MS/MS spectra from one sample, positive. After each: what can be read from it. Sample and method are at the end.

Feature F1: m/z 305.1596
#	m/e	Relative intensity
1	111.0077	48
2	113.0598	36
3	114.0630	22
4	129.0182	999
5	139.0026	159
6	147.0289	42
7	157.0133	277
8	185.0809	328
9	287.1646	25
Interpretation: [M+H]+ of C14H24O7; a weak lead is 1,3-Dibutyl citrate, CCCCOC(=O)CC(O)(CC(=O)OCCCC)C(=O)O or something close to it. Class: Carboxylic acids and derivatives. RT 525 s.
Peaks: 111.0077: C5H3O3+; 129.0182: C5H5O4+; 147.0289: C5H7O5+; 157.0133: C6H5O5+; 185.0809: C9H13O4+

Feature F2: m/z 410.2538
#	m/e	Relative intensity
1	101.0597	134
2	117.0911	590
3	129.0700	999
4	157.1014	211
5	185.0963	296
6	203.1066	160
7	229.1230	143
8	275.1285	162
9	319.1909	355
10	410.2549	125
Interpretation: Likely formula C22H32O6 ([M+NH4]+, ion C22H36NO6+). RT 530 s.
Peaks: 101.0597: C5H9O2+; 117.0911: C6H13O2+; 129.0700: C10H9+; 157.1014: C12H13+; 185.0963: C13H13O+; 203.1066: C13H15O2+; 319.1909: C19H27O4+ loss of C3H9NO2; 410.2549: C22H36NO6+ (precursor)

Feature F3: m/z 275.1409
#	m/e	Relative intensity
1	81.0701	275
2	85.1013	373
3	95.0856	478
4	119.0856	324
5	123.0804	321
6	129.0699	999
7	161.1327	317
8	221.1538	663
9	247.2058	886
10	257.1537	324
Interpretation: Fragments with one fitting formula: 161.1327 C12H17+, 129.0699 C10H9+, 123.0804 C8H11O+, 119.0856 C9H11+, 95.0856 C7H11+, 85.1013 C6H13+, 81.0701 C6H9+. No confident formula. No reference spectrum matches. RT 531 s.

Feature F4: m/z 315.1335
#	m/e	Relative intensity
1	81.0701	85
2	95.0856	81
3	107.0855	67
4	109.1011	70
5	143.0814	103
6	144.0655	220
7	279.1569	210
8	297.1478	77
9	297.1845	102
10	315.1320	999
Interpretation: Likely formula C14H25ClO4 ([M+Na]+, ion C14H25ClNaO4+). RT 532 s.
Peaks: 81.0701: C6H9+; 95.0856: C7H11+; 107.0855: C8H11+; 109.1011: C8H13+; 279.1569: C14H24NaO4+ loss of HCl; 315.1320: C14H25ClNaO4+ (precursor)

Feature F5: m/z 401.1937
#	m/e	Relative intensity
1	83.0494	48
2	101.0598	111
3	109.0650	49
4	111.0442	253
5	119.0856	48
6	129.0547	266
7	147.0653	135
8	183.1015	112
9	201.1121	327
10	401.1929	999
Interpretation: Likely formula C21H30O6 ([M+Na]+, ion C21H30NaO6+). RT 536 s.
Peaks: 83.0494: C5H7O+; 101.0598: C5H9O2+; 109.0650: C7H9O+; 111.0442: C6H7O2+; 119.0856: C9H11+; 129.0547: C6H9O3+; 147.0653: C6H11O4+; 183.1015: C10H15O3+; 201.1121: C10H17O4+; 401.1929: C21H30NaO6+ (precursor)

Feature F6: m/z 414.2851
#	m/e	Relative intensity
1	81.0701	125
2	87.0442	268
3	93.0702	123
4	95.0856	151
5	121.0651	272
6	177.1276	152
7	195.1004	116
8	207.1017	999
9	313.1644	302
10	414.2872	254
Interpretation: Likely formula C22H36O6 ([M+NH4]+, ion C22H40NO6+). RT 536 s.
Peaks: 81.0701: C6H9+; 87.0442: C4H7O2+; 93.0702: C7H9+; 95.0856: C7H11+; 121.0651: C8H9O+; 177.1276: C12H17O+; 207.1017: C12H15O3+; 313.1644: C16H25O6+; 414.2872: C22H40NO6+ (precursor)

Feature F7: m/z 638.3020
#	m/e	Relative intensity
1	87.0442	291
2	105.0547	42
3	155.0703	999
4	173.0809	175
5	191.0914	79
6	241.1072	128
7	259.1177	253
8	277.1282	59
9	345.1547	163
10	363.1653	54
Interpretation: Likely CC(O)CC(=O)OC(C)CC(=O)OC(C)CC(=O)OC(C)CC(=O)OC(C)CC(=O)OC(C)CC(=O)OC(C)CC(=O)O (C28H44O15, [M+NH4]+). Class: Carboxylic acids and derivatives. RT 537 s.
Peaks: 87.0442: C4H7O2+; 105.0547: C4H9O3+; 155.0703: C8H11O3+; 173.0809: C8H13O4+; 191.0914: C8H15O5+; 241.1072: C12H17O5+; 259.1177: C12H19O6+; 277.1282: C12H21O7+; 345.1547: C16H25O8+; 363.1653: C16H27O9+
Structure candidates for C28H44O15 [M+NH4]+, most likely first: 0.75 CC(O)CC(=O)OC(C)CC(=O)OC(C)CC(=O)OC(C)CC(=O)OC(C)CC(=O)OC(C)CC(=O)OC(C)CC(=O)O; 0.25 something else

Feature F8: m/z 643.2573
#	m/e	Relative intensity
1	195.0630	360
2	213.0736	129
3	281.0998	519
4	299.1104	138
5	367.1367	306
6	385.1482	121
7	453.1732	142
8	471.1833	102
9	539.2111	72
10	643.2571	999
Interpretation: [M+Na]+ of C28H44O15; best candidate, uncertain: CC(O)CC(=O)OC(C)CC(=O)OC(C)CC(=O)OC(C)CC(=O)OC(C)CC(=O)OC(C)CC(=O)OC(C)CC(=O)O. Class: Carboxylic acids and derivatives. RT 537 s.
Peaks: 195.0630: C8H12NaO4+; 213.0736: C8H14NaO5+; 281.0998: C12H18NaO6+; 299.1104: C12H20NaO7+; 367.1367: C16H24NaO8+; 385.1482: C16H26NaO9+; 453.1732: C20H30NaO10+; 471.1833: C20H32NaO11+; 643.2571: C28H44NaO15+ (precursor)
Structure candidates for C28H44O15 [M+Na]+, most likely first: 0.53 CC(O)CC(=O)OC(C)CC(=O)OC(C)CC(=O)OC(C)CC(=O)OC(C)CC(=O)OC(C)CC(=O)OC(C)CC(=O)O; 0.47 something else

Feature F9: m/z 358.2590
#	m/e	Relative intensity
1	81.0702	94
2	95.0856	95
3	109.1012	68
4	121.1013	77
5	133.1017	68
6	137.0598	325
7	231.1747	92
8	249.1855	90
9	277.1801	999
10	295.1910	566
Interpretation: [M+NH4]+ of C19H32O5; a weak lead is COC(=O)CCCCCCCCCCC1(OC)OC(=O)C(C)=C1C or something close to it. RT 540 s.
Peaks: 81.0702: C6H9+; 95.0856: C7H11+; 109.1012: C8H13+; 121.1013: C9H13+; 133.1017: C10H13+; 137.0598: C8H9O2+; 231.1747: C16H23O+; 249.1855: C16H25O2+; 277.1801: C17H25O3+ loss of C2H11NO2; 295.1910: C17H27O4+ loss of C2H9NO
Structure candidates for C19H32O5 [M+NH4]+, most likely first: 0.56 COC(=O)CCCCCCCCCCC1(OC)OC(=O)C(C)=C1C; 0.04 COC1(OC)CC(=O)C(CCCCCCCCCCO)=C(C)C1=O; 0.40 something else

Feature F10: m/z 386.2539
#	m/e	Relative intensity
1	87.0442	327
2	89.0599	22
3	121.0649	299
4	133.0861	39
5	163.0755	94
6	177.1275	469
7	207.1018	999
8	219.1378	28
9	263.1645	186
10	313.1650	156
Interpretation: Likely Cc1cc(CCC(=O)OCCOCCOCCO)cc(C(C)(C)C)c1O (C20H32O6, [M+NH4]+). Class: Benzene and substituted derivatives. RT 540 s.
Peaks: 87.0442: C4H7O2+; 121.0649: C8H9O+; 163.0755: C10H11O2+; 177.1275: C12H17O+ (*Cc1cc(C)c(O)c(C(C)(C)C)c1); 207.1018: C12H15O3+; 313.1650: C16H25O6+ (*c1cc(CCC(=O)OCCOCCOCCO)cc(C)c1O)
Structure candidates for C20H32O6 [M+NH4]+, most likely first: 0.80 Cc1cc(CCC(=O)OCCOCCOCCO)cc(C(C)(C)C)c1O; 0.20 something else

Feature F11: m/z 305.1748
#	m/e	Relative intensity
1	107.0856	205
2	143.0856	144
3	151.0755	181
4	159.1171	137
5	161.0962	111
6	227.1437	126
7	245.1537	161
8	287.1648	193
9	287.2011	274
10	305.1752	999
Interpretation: Composition C18H25O4+; not identified further. RT 542 s.
Peaks: 107.0856: C8H11+; 143.0856: C11H11+; 151.0755: C9H11O2+; 159.1171: C12H15+; 161.0962: C11H13O+; 227.1437: C16H19O+ loss of C2H6O3; 245.1537: C16H21O2+ loss of C2H4O2; 287.1648: C18H23O3+ loss of H2O; 305.1752: C18H25O4+ (precursor)

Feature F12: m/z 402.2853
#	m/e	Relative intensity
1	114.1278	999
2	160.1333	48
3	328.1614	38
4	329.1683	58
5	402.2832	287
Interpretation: Tentative composition C21H40NO6+. A better scan would help confirm this. RT 543 s.
Peaks: 160.1333: C8H18NO2+; 402.2832: C21H40NO6+ (precursor)

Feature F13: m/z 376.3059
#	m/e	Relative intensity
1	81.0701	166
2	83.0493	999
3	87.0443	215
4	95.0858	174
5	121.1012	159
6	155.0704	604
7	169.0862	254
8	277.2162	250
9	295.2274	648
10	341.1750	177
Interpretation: Tentative composition C20H42NO5+. RT 550 s.
Peaks: 81.0701: C6H9+; 83.0493: C5H7O+; 87.0443: C4H7O2+; 95.0858: C7H11+; 121.1012: C9H13+; 155.0704: C8H11O3+; 169.0862: C9H13O3+; 277.2162: C18H29O2+ loss of C2H13NO3; 295.2274: C18H31O3+ loss of C2H11NO2

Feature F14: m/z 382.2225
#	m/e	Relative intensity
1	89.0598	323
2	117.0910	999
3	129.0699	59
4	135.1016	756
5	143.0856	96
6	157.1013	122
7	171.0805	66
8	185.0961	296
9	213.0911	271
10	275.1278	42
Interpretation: Likely formula C20H28O6 ([M+NH4]+, ion C20H32NO6+). RT 552 s.
Peaks: 89.0598: C4H9O2+; 117.0910: C6H13O2+; 129.0699: C10H9+; 135.1016: C6H15O3+; 143.0856: C11H11+; 157.1013: C12H13+; 171.0805: C12H11O+; 185.0961: C13H13O+

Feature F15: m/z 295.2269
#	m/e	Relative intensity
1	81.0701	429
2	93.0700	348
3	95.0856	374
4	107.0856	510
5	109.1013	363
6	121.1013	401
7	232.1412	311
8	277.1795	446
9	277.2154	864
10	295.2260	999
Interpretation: Composition C18H31O3+; not identified further. RT 554 s.
Peaks: 81.0701: C6H9+; 93.0700: C7H9+; 95.0856: C7H11+; 107.0856: C8H11+; 109.1013: C8H13+; 121.1013: C9H13+; 295.2260: C18H31O3+ (precursor)

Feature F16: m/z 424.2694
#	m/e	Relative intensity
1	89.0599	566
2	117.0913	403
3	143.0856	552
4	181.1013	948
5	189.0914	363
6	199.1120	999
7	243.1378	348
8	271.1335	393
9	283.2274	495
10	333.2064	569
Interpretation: Likely formula C23H34O6 ([M+NH4]+, ion C23H38NO6+). RT 555 s.
Peaks: 117.0913: C6H13O2+; 143.0856: C11H11+; 181.1013: C14H13+; 189.0914: C12H13O2+; 199.1120: C14H15O+; 283.2274: C17H31O3+; 333.2064: C20H29O4+ loss of C3H9NO2

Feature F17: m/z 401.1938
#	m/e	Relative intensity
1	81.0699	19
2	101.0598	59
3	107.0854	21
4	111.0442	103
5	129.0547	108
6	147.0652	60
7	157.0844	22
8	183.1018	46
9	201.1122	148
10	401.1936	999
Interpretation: Likely formula C21H30O6 ([M+Na]+, ion C21H30NaO6+). RT 556 s.
Peaks: 81.0699: C6H9+; 101.0598: C5H9O2+; 107.0854: C8H11+; 111.0442: C6H7O2+; 129.0547: C6H9O3+; 147.0652: C6H11O4+; 157.0844: C6H14NaO3+; 183.1018: C10H15O3+; 201.1122: C10H17O4+; 401.1936: C21H30NaO6+ (precursor)

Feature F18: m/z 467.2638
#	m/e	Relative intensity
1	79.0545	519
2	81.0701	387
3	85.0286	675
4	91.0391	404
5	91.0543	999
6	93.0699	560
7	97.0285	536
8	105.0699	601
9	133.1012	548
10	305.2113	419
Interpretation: Likely the lipid MGMG 16:4 (C25H40O9, [M+H-H2O]+). RT 557 s.
Peaks: 79.0545: C6H7+; 81.0701: C6H9+; 85.0286: C4H5O2+; 91.0391: C3H7O3+; 91.0543: C7H7+; 93.0699: C7H9+; 97.0285: C5H5O2+; 105.0699: C8H9+; 133.1012: C10H13+; 305.2113: C19H29O3+

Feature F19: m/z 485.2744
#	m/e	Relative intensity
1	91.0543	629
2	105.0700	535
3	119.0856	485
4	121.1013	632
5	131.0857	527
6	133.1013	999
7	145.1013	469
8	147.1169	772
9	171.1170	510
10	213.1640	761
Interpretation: Tentatively the lipid MGMG 16:4 (C25H40O9, [M+H]+). RT 558 s.
Peaks: 91.0543: C7H7+; 105.0700: C8H9+; 119.0856: C9H11+; 121.1013: C9H13+; 131.0857: C10H11+; 133.1013: C10H13+; 145.1013: C11H13+; 147.1169: C11H15+; 171.1170: C13H15+; 213.1640: C16H21+

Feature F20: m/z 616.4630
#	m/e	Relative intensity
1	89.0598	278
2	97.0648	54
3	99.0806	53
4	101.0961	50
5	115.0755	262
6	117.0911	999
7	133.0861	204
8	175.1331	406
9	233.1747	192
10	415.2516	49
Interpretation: [M+NH4]+ of C30H62O11; probably PPG (10), CC(O)COC(C)COC(C)COC(C)COC(C)COC(C)COC(C)COC(C)COC(C)COC(C)CO or a near isomer. RT 560 s.
Peaks: 89.0598: C4H9O2+; 97.0648: C6H9O+; 99.0806: C6H11O+; 101.0961: C6H13O+; 115.0755: C6H11O2+; 117.0911: C6H13O2+; 133.0861: C6H13O3+; 175.1331: C9H19O3+; 233.1747: C12H25O4+
Structure candidates for C30H62O11 [M+NH4]+, most likely first: 0.46 PPG (10), CC(O)COC(C)COC(C)COC(C)COC(C)COC(C)COC(C)COC(C)COC(C)COC(C)CO; 0.05 CC(O)COC(C)COC(C)COC(C)COC(C)COCC(C)OCC(C)OCC(C)OCC(C)OCC(C)O; 0.49 something else

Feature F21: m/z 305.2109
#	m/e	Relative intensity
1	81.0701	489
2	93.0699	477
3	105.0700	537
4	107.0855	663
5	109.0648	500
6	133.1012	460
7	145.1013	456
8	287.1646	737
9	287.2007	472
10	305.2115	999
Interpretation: Composition C19H29O3+; not identified further. RT 560 s.
Peaks: 81.0701: C6H9+; 93.0699: C7H9+; 105.0700: C8H9+; 107.0855: C8H11+; 109.0648: C7H9O+; 133.1012: C10H13+; 145.1013: C11H13+; 287.2007: C19H27O2+ loss of H2O; 305.2115: C19H29O3+ (precursor)

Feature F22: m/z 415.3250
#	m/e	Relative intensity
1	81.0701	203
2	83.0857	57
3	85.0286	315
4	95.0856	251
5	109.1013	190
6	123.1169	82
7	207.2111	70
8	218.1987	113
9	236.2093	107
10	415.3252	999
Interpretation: Fragments with one fitting formula: 123.1169 C9H15+, 109.1013 C8H13+, 95.0856 C7H11+, 85.0286 C4H5O2+, 83.0857 C6H11+, 81.0701 C6H9+. No confident formula. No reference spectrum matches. RT 561 s.

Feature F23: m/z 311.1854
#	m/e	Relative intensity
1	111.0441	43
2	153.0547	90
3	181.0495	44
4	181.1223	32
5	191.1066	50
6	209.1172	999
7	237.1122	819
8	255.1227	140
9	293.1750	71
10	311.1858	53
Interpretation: Likely formula C17H26O5 ([M+H]+, ion C17H27O5+). RT 563 s.
Peaks: 111.0441: C6H7O2+; 153.0547: C8H9O3+; 181.0495: C9H9O4+; 191.1066: C12H15O2+; 209.1172: C12H17O3+; 237.1122: C13H17O4+ loss of C4H10O; 255.1227: C13H19O5+ loss of C4H8; 293.1750: C17H25O4+ loss of H2O; 311.1858: C17H27O5+ (precursor)

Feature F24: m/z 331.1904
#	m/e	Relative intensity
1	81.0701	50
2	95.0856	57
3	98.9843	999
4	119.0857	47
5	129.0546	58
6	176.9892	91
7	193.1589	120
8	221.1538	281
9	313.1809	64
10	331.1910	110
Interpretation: Composition C20H27O4+; not identified further. Much of the strong signal is not assigned to this ion. RT 564 s.

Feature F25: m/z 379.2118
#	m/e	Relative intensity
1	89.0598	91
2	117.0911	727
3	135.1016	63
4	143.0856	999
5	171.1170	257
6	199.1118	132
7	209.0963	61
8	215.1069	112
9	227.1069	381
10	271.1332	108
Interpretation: Likely formula C21H30O6 ([M+H]+, ion C21H31O6+). RT 569 s.
Peaks: 117.0911: C6H13O2+; 135.1016: C6H15O3+; 143.0856: C11H11+; 171.1170: C13H15+; 199.1118: C14H15O+; 215.1069: C14H15O2+

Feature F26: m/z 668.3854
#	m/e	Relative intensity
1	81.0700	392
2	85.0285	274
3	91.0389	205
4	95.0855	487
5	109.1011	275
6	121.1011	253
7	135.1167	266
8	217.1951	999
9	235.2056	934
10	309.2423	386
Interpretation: Tentative composition C31H58NO14+. RT 571 s.
Peaks: 81.0700: C6H9+; 85.0285: C4H5O2+; 91.0389: C3H7O3+; 95.0855: C7H11+; 109.1011: C8H13+; 121.1011: C9H13+; 135.1167: C10H15+; 217.1951: C16H25+; 235.2056: C16H27O+; 309.2423: C19H33O3+

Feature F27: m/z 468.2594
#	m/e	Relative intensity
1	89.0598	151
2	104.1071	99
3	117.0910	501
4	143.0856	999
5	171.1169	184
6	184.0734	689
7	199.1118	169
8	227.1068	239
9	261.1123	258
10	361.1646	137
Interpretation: Ranked ion formulas (unconfirmed): C24H38NO8+, score 0.80. Assuming C24H38NO8+: main product ions: 261.1123 C15H17O4+, 227.1068 C15H15O2+, 199.1118 C14H15O+, 171.1169 C13H15+, 143.0856 C11H11+, 117.0910 C6H13O2+, 89.0598 C4H9O2+. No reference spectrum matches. RT 572 s.

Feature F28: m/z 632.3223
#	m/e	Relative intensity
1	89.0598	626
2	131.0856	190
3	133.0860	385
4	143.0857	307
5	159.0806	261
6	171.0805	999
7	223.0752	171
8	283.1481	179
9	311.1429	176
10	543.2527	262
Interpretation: Likely formula C37H42O8 ([M+NH4]+, ion C37H46NO8+). RT 574 s.
Peaks: 131.0856: C10H11+; 143.0857: C11H11+; 159.0806: C11H11O+; 171.0805: C12H11O+; 223.0752: C15H11O2+; 283.1481: C22H19+; 311.1429: C23H19O+; 543.2527: C37H35O4+ loss of H11NO4

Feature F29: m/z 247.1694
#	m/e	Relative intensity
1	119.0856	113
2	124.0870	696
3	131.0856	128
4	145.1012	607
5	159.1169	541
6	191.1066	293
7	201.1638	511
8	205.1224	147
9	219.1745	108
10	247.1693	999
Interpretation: Composition C16H23O2+; not identified further. RT 575 s.
Peaks: 119.0856: C9H11+; 131.0856: C10H11+; 145.1012: C11H13+; 159.1169: C12H15+ loss of C4H8O2; 191.1066: C12H15O2+ loss of C4H8; 201.1638: C15H21+ loss of CH2O2; 205.1224: C13H17O2+ loss of C3H6; 219.1745: C15H23O+ loss of CO; 247.1693: C16H23O2+ (precursor)

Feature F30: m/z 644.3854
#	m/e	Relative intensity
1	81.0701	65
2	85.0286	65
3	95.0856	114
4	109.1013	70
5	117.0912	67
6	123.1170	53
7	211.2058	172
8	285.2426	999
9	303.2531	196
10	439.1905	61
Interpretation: Tentative composition C29H58NO14+. RT 575 s.
Peaks: 81.0701: C6H9+; 85.0286: C4H5O2+; 95.0856: C7H11+; 109.1013: C8H13+; 117.0912: C6H13O2+; 123.1170: C9H15+; 211.2058: C14H27O+; 285.2426: C17H33O3+; 303.2531: C17H35O4+

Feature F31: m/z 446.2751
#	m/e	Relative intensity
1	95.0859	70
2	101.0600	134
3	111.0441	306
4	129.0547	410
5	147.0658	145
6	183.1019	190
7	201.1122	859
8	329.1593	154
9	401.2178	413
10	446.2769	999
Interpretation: Tentative composition C22H40NO8+. RT 576 s.
Peaks: 95.0859: C7H11+; 101.0600: C5H9O2+; 111.0441: C6H7O2+; 129.0547: C6H9O3+; 147.0658: C6H11O4+; 183.1019: C10H15O3+; 201.1122: C10H17O4+; 329.1593: C16H25O7+; 401.2178: C20H33O8+ loss of C2H7N; 446.2769: C22H40NO8+ (precursor)

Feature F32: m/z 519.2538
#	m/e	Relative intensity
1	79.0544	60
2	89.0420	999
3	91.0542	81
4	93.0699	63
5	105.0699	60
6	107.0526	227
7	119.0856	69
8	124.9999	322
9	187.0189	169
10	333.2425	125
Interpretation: Tentative composition C25H44O7PS+. RT 577 s.
Peaks: 79.0544: C6H7+; 89.0420: C4H9S+; 91.0542: C7H7+; 93.0699: C7H9+; 105.0699: C8H9+; 107.0526: C4H11OS+; 119.0856: C9H11+; 124.9999: C2H6O4P+; 333.2425: C21H33O3+

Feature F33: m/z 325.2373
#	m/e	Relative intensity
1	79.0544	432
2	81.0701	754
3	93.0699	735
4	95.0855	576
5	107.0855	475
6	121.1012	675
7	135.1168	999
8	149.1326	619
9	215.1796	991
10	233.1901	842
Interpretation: Likely the lipid MG 16:3 (C19H32O4, [M+H]+). RT 577 s.
Peaks: 79.0544: C6H7+; 81.0701: C6H9+; 93.0699: C7H9+; 95.0855: C7H11+; 107.0855: C8H11+; 121.1012: C9H13+; 135.1168: C10H15+; 149.1326: C11H17+; 215.1796: C16H23+; 233.1901: C16H25O+ loss of C3H8O3

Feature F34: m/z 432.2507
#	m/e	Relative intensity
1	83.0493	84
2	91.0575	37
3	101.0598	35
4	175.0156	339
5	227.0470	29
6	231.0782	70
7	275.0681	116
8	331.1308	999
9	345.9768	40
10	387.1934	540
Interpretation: Precursor loses C2H7N to 387.1934. Ranked ion formulas (unconfirmed): C21H39NO6P+, score 0.50. Assuming C21H39NO6P+: fragments: 387.1934 C19H32O6P+, 331.1308 C15H24O6P+, 275.0681 C11H16O6P+, 231.0782 C10H16O4P+, 175.0156 C6H8O4P+, 83.0493 C5H7O+. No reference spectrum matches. RT 579 s.

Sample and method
Source given for the study: environmental samples
Acquired on: Q Exactive
Study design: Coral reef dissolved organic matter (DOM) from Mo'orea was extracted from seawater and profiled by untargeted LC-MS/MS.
Method: Q Exactive LC-MS/MS, PPL extract
Material: seawater DOM (PPL extract)
Setting: coral reef, Mo'orea
Project: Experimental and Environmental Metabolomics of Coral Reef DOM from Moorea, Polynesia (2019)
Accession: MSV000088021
